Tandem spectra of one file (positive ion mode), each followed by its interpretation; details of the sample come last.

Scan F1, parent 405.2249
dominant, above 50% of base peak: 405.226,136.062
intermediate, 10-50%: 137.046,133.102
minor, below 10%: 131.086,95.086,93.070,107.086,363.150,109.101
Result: Best ion formula, uncertain: C21H34NaO6+. Another ion of the same compound would help confirm this. RT 4.6 min.

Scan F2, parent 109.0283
dominant, above 50% of base peak: 81.034 [C5H5O+],87.004
intermediate, 10-50%: 109.028 [C6H5O2+ precursor],53.039 [C4H5+]
minor, below 10%: 86.007,96.009
Result: The ion is C6H5O2+. RT 4.6 min.
Structure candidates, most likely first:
- 5-Hydroxymethyl-2-furancarboxaldehyde, O=Cc1ccc(CO)o1 as [M+H-H2O]+ (30%)
- 1,4-benzoquinone, O=C1C=CC(=O)C=C1 as [M+H]+ (10%)
- 1,2-Benzoquinone, O=C1C=CC=CC1=O as [M+H]+ (6%)
- none of these (54%)

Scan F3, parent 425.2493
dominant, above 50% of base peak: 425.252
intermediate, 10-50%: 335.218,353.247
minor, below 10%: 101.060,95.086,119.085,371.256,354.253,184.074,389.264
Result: Low-mass fragments fit 119.085 C9H11+, 101.060 C5H9O2+, 95.086 C7H11+. RT 4.7 min.

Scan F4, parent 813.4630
dominant, above 50% of base peak: 141.018 [C6H5O4+]
intermediate, 10-50%: 439.357 [C30H47O2+],457.368 [C30H49O3+],95.086 [C7H11+],85.029 [C4H5O2+],109.101 [C8H13+],421.347 [C30H45O+],135.117 [C10H15+],149.132 [C11H17+],203.180 [C15H23+]
Result: [M+H]+ of C42H68O15; a weak lead is Kudzusaponin SA1, CC1(C)CC2C3=CCC4C5(C)CCC(OC6OC(C(=O)O)C(O)C(O)C6OC6OC(CO)C(O)C(O)C6O)C(C)(CO)C5CCC4(C)C3(C)CCC2(C)C(O)C1O or something close to it. RT 4.7 min.

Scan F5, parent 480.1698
dominant, above 50% of base peak: 401.185 [C23H23N5O2+•]
intermediate, 10-50%: 480.169 [C24H26N5O4S+ precursor],109.029 [C6H5O2+],262.146,416.208 [C24H26N5O2+],156.077 [C6H10N3O2+],261.138,294.135 [C16H16N5O+],402.188
minor, below 10%: 169.050 [C8H9O4+]
Result: Best ion formula, uncertain: C24H26N5O4S+. RT 4.8 min.

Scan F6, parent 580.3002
dominant, above 50% of base peak: 104.107 [C5H14NO+]
intermediate, 10-50%: 86.096 [C5H12N+],521.226 [C25H39NaO8P+],397.237,146.981 [C2H5NaO4P+]
minor, below 10%: 184.073
Result: C28H48NNaO8P+; most likely C28H48NO8P as [M+Na]+. No structure assigned. Likely class: Glycerophospholipids. RT 4.8 min.

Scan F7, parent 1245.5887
dominant, above 50% of base peak: 109.028 [C6H5O2+]
intermediate, 10-50%: 169.050 [C8H9O4+],127.039 [C6H7O3+]
minor, below 10%: 97.028 [C5H5O2+],139.039 [C7H7O3+],141.018 [C6H5O4+],331.102 [C14H19O9+]
Result: [M+H]+ of C60H92O27; a weak lead is Soyasaponin Ah, CC(=O)OCC1OC(OC2C(O)COC(OC3C(O)C(C)(C)CC4C5=CCC6C7(C)CCC(OC8OC(C(=O)O)C(O)C(O)C8OC8OCC(O)C(O)C8O)C(C)(CO)C7CCC6(C)C5(C)CCC43C)C2O)C(OC(C)=O)C(OC(C)=O)C1OC(C)=O or something close to it. RT 4.8 min.
Structure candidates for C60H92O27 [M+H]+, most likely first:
- Soyasaponin Ah, CC(=O)OCC1OC(OC2C(O)COC(OC3C(O)C(C)(C)CC4C5=CCC6C7(C)CCC(OC8OC(C(=O)O)C(O)C(O)C8OC8OCC(O)C(O)C8O)C(C)(CO)C7CCC6(C)C5(C)CCC43C)C2O)C(OC(C)=O)C(OC(C)=O)C1OC(C)=O (51%)
- none of these (49%)

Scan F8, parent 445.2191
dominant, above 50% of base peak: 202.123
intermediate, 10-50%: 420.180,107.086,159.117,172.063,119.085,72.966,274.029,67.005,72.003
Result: Low-mass fragments fit 159.117 C12H15+, 119.085 C9H11+, 107.086 C8H11+. RT 4.8 min.

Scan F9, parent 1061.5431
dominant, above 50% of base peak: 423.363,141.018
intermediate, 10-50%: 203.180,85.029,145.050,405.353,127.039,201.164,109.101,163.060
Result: Low-mass fragments fit 109.101 C8H13+, 85.029 C4H5O2+. RT 4.9 min.

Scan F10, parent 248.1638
dominant, above 50% of base peak: 248.164 [C15H22NO2+ precursor]
intermediate, 10-50%: 136.076 [C8H10NO+],233.105
minor, below 10%: 83.086 [C6H11+],147.117 [C11H15+],231.174,133.101 [C10H13+],189.164 [C14H21+],138.091 [C8H12NO+],213.164
Result: Best ion formula, uncertain: C15H22NO2+. RT 4.9 min.

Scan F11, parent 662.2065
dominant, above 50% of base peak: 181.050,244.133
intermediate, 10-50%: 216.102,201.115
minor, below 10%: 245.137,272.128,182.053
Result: Ranked ion formulas (unconfirmed): C31H36NO15+ 0.57. Under C31H36NO15+: main product ions: 272.128 C16H18NO3+, 244.133 C15H18NO2+, 216.102 C13H14NO2+, 181.050 C9H9O4+. RT 4.9 min.

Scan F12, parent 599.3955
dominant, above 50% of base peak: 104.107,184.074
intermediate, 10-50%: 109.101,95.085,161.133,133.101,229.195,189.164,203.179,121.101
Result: Low-mass fragments fit 161.133 C12H17+, 133.101 C10H13+, 121.101 C9H13+, 109.101 C8H13+, 104.107 C5H14NO+, 95.085 C7H11+. Often a marker: 104.107 (choline); isomers are possible. RT 5.0 min.

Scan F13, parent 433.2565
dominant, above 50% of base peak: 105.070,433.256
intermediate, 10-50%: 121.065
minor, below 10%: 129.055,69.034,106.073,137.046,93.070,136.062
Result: Low-mass fragments fit 105.070 C8H9+, 69.034 C4H5O+. RT 5.0 min.

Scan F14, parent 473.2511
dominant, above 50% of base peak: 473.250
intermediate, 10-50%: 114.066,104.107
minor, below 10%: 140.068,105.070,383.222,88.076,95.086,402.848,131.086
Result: Low-mass fragments fit 131.086 C10H11+, 105.070 C8H9+, 104.107 C5H14NO+, 95.086 C7H11+, 88.076 C4H10NO+. Often a marker: 104.107 (choline); isomers are possible. RT 5.0 min.

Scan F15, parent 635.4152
dominant, above 50% of base peak: 141.018 [C6H5O4+]
intermediate, 10-50%: 95.086 [C7H11+],203.180 [C15H23+],423.363 [C30H47O+],109.101 [C8H13+],163.148 [C12H19+],161.133 [C12H17+],135.117 [C10H15+],175.148 [C13H19+],149.133 [C11H17+]
Result: C36H59O9+; most likely C36H58O9 as [M+H]+. No structure assigned. RT 5.1 min.
Structure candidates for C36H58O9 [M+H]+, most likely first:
- soyasapogenol B 3-O-beta-glucuronide, CC1(C)CC(O)C2(C)CCC3(C)C(=CCC4C5(C)CCC(OC6OC(C(=O)O)C(O)C(O)C6O)C(C)(CO)C5CCC43C)C2C1 (17%)
- none of these (83%)

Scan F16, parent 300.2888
dominant, above 50% of base peak: 300.289 [C18H38NO2+ precursor]
intermediate, 10-50%: 95.086 [C7H11+],81.070 [C6H9+],57.070 [C4H9+],71.086 [C5H11+],121.101 [C9H13+],83.086 [C6H11+],97.101 [C7H13+],93.070 [C7H9+],109.101 [C8H13+]
Result: C18H38NO2+; most likely C18H34O2 as [M+NH4]+. No structure assigned. RT 5.1 min.
Structure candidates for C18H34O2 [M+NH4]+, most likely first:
- 5-[(1S,2R)-2-decylcyclopropyl]pentanoic acid, CCCCCCCCCCC1CC1CCCCC(=O)O (6%)
- none of these (94%)

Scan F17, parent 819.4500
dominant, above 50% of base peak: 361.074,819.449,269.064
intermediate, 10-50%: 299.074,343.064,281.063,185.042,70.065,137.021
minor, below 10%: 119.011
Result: Low-mass fragments fit 70.065 C4H8N+. RT 5.1 min.

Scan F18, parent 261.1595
dominant, above 50% of base peak: 244.133 [C15H18NO2+]
intermediate, 10-50%: 90.977,216.102 [C13H14NO2+]
minor, below 10%: 234.150 [C14H20NO2+],201.114,218.118 [C13H16NO2+],243.212,119.086 [C9H11+],237.911,245.135
Result: Best ion formula, uncertain: C15H21N2O2+. RT 5.1 min.

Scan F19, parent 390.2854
dominant, above 50% of base peak: 149.023 [C8H5O3+],81.070 [C6H9+]
intermediate, 10-50%: 195.138 [C12H19O2+],173.117 [C9H17O3+],95.086 [C7H11+],71.086 [C5H11+],149.133 [C11H17+],67.055 [C5H7+],109.101 [C8H13+],93.070 [C7H9+]
Result: Best ion formula, uncertain: C20H40NO6+. RT 5.2 min.

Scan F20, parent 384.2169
dominant, above 50% of base peak: 352.191 [C22H26NO3+]
intermediate, 10-50%: 292.133,202.122 [C13H16NO+],336.159 [C21H22NO3+],216.139 [C14H18NO+],337.167 [C21H23NO3+•],353.195,384.213 [C23H30NO4+ precursor],228.138 [C15H18NO+]
minor, below 10%: 188.107 [C12H14NO+]
Result: Best ion formula, uncertain: C23H30NO4+. RT 5.2 min.
Structure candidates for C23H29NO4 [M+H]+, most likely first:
- COC(=O)C1=C2CCOC3=C2C2(C1)C(=O)C1CC4N(CC1C)CC(CC3)C42C (10%)
- none of these (90%)

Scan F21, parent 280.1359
dominant, above 50% of base peak: 262.126 [C15H20NOS+]
intermediate, 10-50%: 234.095 [C13H16NOS+],280.136 [C15H22NO2S+ precursor],215.130 [C14H17NO+•]
minor, below 10%: 248.110 [C14H18NOS+],263.129,247.103,216.139 [C14H18NO+],228.139 [C15H18NO+]
Result: C15H22NO2S+; most likely C15H21NO2S as [M+H]+. No structure assigned. RT 5.2 min.
Structure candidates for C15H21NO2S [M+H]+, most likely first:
- CC(=O)Nc1ccc2c(c1)C(C)(C)C(O)C(C)(C)S2 (in silico) (8%)
- CC(C)(O)c1ccc(C(=O)C2CN3CCC2CC3)s1 (3%)
- none of these (89%)

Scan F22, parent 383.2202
dominant, above 50% of base peak: 383.219 [C22H32NaO4+ precursor],251.201 [C16H27O2+],365.208 [C22H30NaO3+]
intermediate, 10-50%: 115.050,125.096 [C8H13O+],141.091 [C8H13O2+],95.086 [C7H11+],81.070 [C6H9+],109.101 [C8H13+],135.117 [C10H15+]
Result: Tentatively Iloprost, CC#CCC(C)C(O)C=CC1C(O)CC2CC(=CCCCC(=O)O)CC21 (C22H32O4, [M+Na]+). This scan alone may not settle the call. RT 5.3 min.
Structure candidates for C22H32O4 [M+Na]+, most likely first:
- Iloprost, CC#CCC(C)C(O)C=CC1C(O)CC2CC(=CCCCC(=O)O)CC21 (60%)
- O=C(O)CCCC=C1CC2CC(O)C(C#CC(O)C3CCCCC3)C2C1 (9%)
- CC#CCC(C)CC=C(O)C1C(O)CC2C=C(CCCCC(=O)O)CC21 (3%)
- O=C(O)CCCC=C1CC2C1CCC(O)C2C#CCC1(O)CCCCC1 (3%)
- none of these (25%)

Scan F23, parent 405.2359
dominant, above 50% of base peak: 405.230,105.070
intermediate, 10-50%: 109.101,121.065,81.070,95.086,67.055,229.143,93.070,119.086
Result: Low-mass fragments fit 121.065 C8H9O+, 119.086 C9H11+, 109.101 C8H13+, 105.070 C8H9+, 95.086 C7H11+, 93.070 C7H9+, 81.070 C6H9+, 67.055 C5H7+. RT 5.3 min.

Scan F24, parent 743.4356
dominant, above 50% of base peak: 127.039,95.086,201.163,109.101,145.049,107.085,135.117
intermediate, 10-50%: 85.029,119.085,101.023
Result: Ranked ion formulas (unconfirmed): C42H63O11+ 0.59. The first would be C42H62O11 as [M+H]+. Under C42H63O11+: assigned ions: 201.163 C15H21+, 145.049 C6H9O4+, 135.117 C10H15+, 127.039 C6H7O3+, 119.085 C9H11+, 109.101 C8H13+, 107.085 C8H11+, 101.023 C4H5O3+, 95.086 C7H11+, 85.029 C4H5O2+. RT 5.4 min.

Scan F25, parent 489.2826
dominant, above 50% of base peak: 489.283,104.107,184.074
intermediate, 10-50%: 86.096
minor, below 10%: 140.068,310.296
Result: Low-mass fragments fit 104.107 C5H14NO+, 86.096 C5H12N+. Often a marker: 104.107 (choline); isomers are possible. RT 5.4 min.

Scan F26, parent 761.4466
dominant, above 50% of base peak: 423.363 [C30H47O+],127.039 [C6H7O3+],145.050 [C6H9O4+],141.018 [C6H5O4+],95.086 [C7H11+],203.179 [C15H23+],201.164 [C15H21+]
intermediate, 10-50%: 109.101 [C8H13+],189.164 [C14H21+],177.164 [C13H21+]
Result: Best ion formula, uncertain: C42H65O12+. RT 5.4 min.

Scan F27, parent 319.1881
dominant, above 50% of base peak: 319.189 [C17H28NaO4+ precursor]
intermediate, 10-50%: 195.066,69.070 [C5H9+],81.070 [C6H9+],251.127
minor, below 10%: 189.165 [C14H21+],119.086 [C9H11+],107.086 [C8H11+],301.215,91.054 [C7H7+]
Result: Best ion formula, uncertain: C17H28NaO4+. RT 5.4 min.

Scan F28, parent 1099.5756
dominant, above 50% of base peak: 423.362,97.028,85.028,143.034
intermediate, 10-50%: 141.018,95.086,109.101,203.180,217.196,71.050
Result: Low-mass fragments fit 109.101 C8H13+, 95.086 C7H11+, 85.028 C4H5O2+, 71.050 C4H7O+. RT 5.4 min.

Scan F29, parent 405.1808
dominant, above 50% of base peak: 405.182 [C24H25N2O4+ precursor],270.149 [C17H20NO2+]
intermediate, 10-50%: 105.070 [C8H9+],255.125 [C16H17NO2+•]
minor, below 10%: 136.039 [C7H6NO2+],121.065 [C8H9O+],81.070 [C6H9+],348.147,271.151,121.101 [C9H13+]
Result: Best ion formula, uncertain: C24H25N2O4+. RT 5.5 min.

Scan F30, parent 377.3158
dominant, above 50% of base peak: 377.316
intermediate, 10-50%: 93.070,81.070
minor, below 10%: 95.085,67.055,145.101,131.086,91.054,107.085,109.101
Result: Ranked ion formulas (unconfirmed): C23H41N2O2+ 0.89. The first would be C23H40N2O2 as [M+H]+. Under C23H41N2O2+: fragment formulas: 145.101 C11H13+, 131.086 C10H11+, 109.101 C8H13+, 107.085 C8H11+, 95.085 C7H11+, 93.070 C7H9+, 91.054 C7H7+, 81.070 C6H9+, 67.055 C5H7+. RT 5.5 min.

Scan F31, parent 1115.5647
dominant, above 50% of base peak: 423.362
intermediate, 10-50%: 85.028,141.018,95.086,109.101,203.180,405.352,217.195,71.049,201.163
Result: Low-mass fragments fit 109.101 C8H13+, 95.086 C7H11+, 85.028 C4H5O2+, 71.049 C4H7O+. RT 5.5 min.

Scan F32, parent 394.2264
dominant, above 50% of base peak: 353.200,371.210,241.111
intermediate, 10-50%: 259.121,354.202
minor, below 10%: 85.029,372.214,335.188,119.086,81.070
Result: Low-mass fragments fit 119.086 C9H11+, 85.029 C4H5O2+, 81.070 C6H9+. RT 5.5 min.

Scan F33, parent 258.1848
dominant, above 50% of base peak: 202.123 [C13H16NO+]
intermediate, 10-50%: 258.185 [C17H24NO+ precursor],174.091 [C11H12NO+]
minor, below 10%: 83.086 [C6H11+],188.107 [C12H14NO+],189.115,242.154 [C16H20NO+],203.127
Result: C17H24NO+; most likely C17H23NO as [M+H]+. No structure assigned. RT 5.5 min.

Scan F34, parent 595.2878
dominant, above 50% of base peak: 335.258 [C21H35O3+]
intermediate, 10-50%: 81.070 [C6H9+],155.010 [C3H8O5P+],95.086 [C7H11+],67.055 [C5H7+],98.984 [H4O4P+],93.070 [C7H9+],107.086 [C8H11+],121.101 [C9H13+],79.054 [C6H7+]
Result: Tentatively the lipid LPI 18:3 (C27H47O12P, [M+H]+). RT 5.6 min.
